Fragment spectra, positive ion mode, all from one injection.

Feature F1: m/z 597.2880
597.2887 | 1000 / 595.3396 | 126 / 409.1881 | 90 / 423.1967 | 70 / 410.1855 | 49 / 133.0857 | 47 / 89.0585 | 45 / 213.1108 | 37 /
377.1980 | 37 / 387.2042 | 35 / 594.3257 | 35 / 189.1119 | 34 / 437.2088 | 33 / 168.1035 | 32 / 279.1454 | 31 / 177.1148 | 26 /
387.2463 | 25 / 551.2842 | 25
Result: Ion formula probably C28H46NaO12+. This scan alone may not settle the call. Retention 283 s.

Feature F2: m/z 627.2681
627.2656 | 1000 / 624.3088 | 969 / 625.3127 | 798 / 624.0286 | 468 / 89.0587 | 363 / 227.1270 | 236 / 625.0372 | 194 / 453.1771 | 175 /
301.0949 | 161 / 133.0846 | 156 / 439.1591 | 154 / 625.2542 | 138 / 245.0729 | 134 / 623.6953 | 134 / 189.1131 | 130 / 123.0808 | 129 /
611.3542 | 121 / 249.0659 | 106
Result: Fragments with one fitting formula: 123.0808 C8H11O+. Retention 295 s.

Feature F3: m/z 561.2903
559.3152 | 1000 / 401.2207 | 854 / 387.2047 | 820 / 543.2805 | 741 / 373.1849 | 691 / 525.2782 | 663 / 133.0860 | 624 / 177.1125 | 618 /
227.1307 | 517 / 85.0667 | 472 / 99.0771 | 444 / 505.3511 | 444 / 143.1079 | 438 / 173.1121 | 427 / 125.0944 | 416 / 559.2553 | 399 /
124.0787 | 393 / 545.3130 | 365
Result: Losses from the precursor: H2O to 543.2805. Fragments with one fitting formula: 133.0860 C6H13O3+. Possible markers: 133.0860 (polyethylene glycol unit). Retention 273 s.

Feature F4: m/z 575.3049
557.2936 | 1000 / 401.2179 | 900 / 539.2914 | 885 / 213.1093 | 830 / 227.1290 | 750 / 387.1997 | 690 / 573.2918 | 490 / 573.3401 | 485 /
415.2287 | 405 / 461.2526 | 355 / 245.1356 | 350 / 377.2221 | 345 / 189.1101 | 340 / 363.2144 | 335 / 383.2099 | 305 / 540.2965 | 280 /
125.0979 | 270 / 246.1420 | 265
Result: Ion formula probably C28H47O12+. This scan alone may not settle the call. Retention 282 s.

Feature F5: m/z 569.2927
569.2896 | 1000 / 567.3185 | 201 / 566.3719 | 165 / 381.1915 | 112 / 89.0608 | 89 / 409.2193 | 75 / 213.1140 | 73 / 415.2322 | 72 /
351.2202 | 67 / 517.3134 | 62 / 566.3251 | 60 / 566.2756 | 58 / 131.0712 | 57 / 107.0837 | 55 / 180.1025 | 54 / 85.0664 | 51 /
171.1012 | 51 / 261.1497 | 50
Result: Fragments with one fitting formula: 171.1012 C9H15O3+. Retention 279 s.

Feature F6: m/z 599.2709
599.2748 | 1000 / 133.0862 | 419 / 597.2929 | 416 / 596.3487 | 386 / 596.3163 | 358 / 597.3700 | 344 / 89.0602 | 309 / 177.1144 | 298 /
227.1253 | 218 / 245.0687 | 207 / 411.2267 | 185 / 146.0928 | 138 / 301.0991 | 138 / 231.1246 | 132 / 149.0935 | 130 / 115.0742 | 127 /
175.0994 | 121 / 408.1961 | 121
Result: Fragments with one fitting formula: 133.0862 C6H13O3+, 89.0602 C4H9O2+. Possible markers: 133.0862 (polyethylene glycol unit), 89.0602 (polyethylene glycol unit). Retention 289 s.

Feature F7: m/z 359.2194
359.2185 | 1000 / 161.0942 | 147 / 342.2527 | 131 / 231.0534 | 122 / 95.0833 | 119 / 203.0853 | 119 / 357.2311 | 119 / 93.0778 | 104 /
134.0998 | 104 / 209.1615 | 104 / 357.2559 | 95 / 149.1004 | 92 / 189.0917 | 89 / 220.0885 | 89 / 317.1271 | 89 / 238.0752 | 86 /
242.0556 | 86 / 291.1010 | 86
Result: Ion formula probably C20H32NaO4+. Retention 279 s.

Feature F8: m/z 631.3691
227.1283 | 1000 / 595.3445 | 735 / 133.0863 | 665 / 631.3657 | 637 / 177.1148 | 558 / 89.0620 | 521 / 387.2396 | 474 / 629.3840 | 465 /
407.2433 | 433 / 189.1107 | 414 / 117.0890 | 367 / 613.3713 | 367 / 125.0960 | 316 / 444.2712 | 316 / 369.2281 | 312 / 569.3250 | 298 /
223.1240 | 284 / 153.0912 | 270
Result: Ion formula probably C32H55O12+. This scan alone may not settle the call. Retention 292 s.

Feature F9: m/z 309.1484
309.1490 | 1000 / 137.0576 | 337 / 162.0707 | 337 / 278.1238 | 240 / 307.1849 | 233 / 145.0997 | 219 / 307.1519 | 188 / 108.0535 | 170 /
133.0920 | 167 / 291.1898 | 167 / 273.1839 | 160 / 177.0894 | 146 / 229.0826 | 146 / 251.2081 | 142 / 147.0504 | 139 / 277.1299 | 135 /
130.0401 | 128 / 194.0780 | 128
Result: Ion formula probably C20H21O3+. This scan alone may not settle the call. Much of the strong signal is not assigned to this ion. Retention 278 s.

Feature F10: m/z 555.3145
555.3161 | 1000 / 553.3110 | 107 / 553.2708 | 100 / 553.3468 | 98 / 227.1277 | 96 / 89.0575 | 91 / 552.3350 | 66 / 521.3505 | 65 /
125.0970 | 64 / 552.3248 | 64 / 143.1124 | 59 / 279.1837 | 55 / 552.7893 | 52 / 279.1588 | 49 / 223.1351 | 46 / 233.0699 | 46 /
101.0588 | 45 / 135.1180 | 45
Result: Ion formula probably C27H48NaO10+. Another ion of the same compound would help confirm this. Retention 281 s.

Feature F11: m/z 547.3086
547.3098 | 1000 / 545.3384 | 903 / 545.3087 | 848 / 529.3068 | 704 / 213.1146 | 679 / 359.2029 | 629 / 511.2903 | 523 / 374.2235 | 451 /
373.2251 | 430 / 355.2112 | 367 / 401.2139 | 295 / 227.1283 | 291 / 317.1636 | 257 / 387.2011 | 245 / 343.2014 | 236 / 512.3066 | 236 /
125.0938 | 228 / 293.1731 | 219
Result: Not annotated. Retention 276 s.

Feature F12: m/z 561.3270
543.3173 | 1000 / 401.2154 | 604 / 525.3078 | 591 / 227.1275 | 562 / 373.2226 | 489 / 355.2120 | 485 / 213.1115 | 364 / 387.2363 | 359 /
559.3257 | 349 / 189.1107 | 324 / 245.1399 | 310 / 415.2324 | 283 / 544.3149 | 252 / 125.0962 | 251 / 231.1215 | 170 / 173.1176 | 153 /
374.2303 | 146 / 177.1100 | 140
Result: Ion formula probably C28H49O11+. Retention 290 s.
Peak formulas, by exact mass: m/z 543.3173 C28H47O10+ (H2O lost) | m/z 415.2324 C21H35O8+ | m/z 401.2154 C20H33O8+ | m/z 387.2363 C20H35O7+ | m/z 373.2226 C19H33O7+ | m/z 355.2120 C19H31O6+ | m/z 231.1215 C11H19O5+ | m/z 227.1275 C12H19O4+ | m/z 213.1115 C11H17O4+ | m/z 173.1176 C9H17O3+ | m/z 125.0962 C8H13O+

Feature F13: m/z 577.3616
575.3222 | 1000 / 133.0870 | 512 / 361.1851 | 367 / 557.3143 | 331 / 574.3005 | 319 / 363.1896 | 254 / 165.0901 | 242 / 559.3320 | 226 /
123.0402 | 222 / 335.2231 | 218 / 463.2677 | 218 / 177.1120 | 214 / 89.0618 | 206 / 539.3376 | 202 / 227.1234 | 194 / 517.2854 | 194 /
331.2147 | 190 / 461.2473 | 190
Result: Ion formula probably C28H54N2O8P+. Another ion of the same compound would help confirm this. Retention 280 s.

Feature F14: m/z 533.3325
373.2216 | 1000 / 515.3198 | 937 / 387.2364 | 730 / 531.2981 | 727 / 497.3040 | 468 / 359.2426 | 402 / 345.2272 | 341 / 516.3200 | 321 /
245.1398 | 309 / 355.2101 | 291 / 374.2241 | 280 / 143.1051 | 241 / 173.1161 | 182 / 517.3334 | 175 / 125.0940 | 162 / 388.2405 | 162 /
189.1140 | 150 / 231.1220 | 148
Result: Likely formula C27H48O10 ([M+H]+, ion C27H49O10+). Confidence 0.78. Retention 282 s.
Peak formulas, by exact mass: m/z 515.3198 C27H47O9+ (H2O lost) | m/z 387.2364 C20H35O7+ | m/z 373.2216 C19H33O7+ | m/z 359.2426 C19H35O6+ | m/z 355.2101 C19H31O6+ | m/z 345.2272 C18H33O6+ | m/z 231.1220 C11H19O5+ | m/z 173.1161 C9H17O3+

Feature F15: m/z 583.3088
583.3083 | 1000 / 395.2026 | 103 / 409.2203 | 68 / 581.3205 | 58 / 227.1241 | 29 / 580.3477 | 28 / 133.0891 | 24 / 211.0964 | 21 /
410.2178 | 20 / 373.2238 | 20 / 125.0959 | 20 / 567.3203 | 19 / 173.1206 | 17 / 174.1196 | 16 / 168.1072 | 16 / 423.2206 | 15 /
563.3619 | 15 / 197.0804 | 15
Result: Ion formula probably C28H48NaO11+. Another ion of the same compound would help confirm this. Retention 289 s.

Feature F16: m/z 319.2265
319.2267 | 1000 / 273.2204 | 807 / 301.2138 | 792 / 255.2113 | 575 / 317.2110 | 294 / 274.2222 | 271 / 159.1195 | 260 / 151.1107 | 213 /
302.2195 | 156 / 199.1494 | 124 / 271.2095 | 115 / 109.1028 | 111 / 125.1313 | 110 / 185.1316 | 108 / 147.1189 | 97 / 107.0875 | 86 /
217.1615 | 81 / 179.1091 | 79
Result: The ion is C20H31O3+. This scan alone may not settle the call. Retention 277 s.

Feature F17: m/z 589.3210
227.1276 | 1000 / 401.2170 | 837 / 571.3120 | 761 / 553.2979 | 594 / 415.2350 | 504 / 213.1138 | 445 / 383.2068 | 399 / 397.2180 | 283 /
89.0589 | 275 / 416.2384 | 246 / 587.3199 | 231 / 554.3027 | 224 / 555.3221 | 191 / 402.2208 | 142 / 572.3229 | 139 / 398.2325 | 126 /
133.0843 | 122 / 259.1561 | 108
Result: Ion formula probably C29H49O12+. This scan alone may not settle the call. Confidence 0.78. Retention 292 s.
Peak formulas, by exact mass: m/z 571.3120 C29H47O11+ (H2O lost) | m/z 553.2979 C29H45O10+ (2 H2O lost) | m/z 401.2170 C20H33O8+ | m/z 383.2068 C20H31O7+ | m/z 227.1276 C12H19O4+ | m/z 89.0589 C4H9O2+

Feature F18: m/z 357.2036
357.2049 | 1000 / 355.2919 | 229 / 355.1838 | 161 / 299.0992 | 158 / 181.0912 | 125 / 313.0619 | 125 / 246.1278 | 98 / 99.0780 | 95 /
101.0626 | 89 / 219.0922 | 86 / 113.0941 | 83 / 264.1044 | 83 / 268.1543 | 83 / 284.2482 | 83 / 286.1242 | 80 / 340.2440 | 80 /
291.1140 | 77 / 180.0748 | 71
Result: Ion formula probably C20H30NaO4+. This scan alone may not settle the call. Retention 292 s.

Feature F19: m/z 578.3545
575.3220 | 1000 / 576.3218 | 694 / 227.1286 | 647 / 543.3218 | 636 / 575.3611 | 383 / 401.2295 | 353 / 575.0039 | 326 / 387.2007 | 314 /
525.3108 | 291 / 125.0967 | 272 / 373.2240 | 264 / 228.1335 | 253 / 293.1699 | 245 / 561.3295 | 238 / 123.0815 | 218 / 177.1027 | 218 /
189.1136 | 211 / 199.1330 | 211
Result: The ion is C28H52NO11+. This scan alone may not settle the call. Retention 288 s.

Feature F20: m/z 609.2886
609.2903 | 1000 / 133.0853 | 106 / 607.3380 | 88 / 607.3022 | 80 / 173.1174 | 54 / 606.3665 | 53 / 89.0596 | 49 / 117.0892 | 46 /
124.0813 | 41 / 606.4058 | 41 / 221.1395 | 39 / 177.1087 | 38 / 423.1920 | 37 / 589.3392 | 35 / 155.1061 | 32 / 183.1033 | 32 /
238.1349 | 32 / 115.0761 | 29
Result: Fragments with one fitting formula: 173.1174 C9H17O3+, 89.0596 C4H9O2+. Possible markers: 89.0596 (polyethylene glycol unit). Retention 285 s.

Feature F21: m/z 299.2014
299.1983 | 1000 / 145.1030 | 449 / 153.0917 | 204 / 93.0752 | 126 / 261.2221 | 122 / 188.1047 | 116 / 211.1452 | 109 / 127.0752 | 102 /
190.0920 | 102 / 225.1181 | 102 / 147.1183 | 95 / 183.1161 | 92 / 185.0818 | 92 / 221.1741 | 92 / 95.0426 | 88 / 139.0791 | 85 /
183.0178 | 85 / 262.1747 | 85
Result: Ion formula probably C20H27O2+. This scan alone may not settle the call. Retention 285 s.

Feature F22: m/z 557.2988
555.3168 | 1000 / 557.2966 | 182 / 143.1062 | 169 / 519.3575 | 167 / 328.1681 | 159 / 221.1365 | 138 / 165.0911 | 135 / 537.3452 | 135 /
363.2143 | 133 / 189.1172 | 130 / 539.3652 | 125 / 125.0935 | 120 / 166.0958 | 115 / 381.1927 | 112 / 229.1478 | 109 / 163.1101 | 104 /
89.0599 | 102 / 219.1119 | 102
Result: Fragments with one fitting formula: 165.0911 C10H13O2+, 143.1062 C8H15O2+, 89.0599 C4H9O2+. Retention 284 s.

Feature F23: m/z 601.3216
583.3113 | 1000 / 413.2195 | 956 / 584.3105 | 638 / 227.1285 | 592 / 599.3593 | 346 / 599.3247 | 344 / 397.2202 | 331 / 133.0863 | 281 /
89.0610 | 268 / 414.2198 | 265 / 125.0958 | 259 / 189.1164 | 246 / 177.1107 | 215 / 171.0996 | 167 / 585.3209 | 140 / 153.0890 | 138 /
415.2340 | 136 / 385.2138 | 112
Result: Ion formula probably C30H49O12+. This scan alone may not settle the call. Retention 296 s.

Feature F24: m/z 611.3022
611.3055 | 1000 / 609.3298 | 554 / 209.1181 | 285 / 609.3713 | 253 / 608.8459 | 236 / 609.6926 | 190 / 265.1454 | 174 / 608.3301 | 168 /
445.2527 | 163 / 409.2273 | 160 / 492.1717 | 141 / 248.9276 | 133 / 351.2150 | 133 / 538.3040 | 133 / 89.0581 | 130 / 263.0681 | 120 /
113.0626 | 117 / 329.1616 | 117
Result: No annotation. Retention 273 s.

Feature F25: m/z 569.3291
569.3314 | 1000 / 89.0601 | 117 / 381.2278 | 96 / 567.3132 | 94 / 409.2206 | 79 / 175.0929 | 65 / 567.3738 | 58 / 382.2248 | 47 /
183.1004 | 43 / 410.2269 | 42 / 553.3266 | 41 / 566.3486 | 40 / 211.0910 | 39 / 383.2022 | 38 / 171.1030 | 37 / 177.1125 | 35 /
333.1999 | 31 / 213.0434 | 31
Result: Ion formula probably C30H49O10+. This scan alone may not settle the call. Retention 294 s.
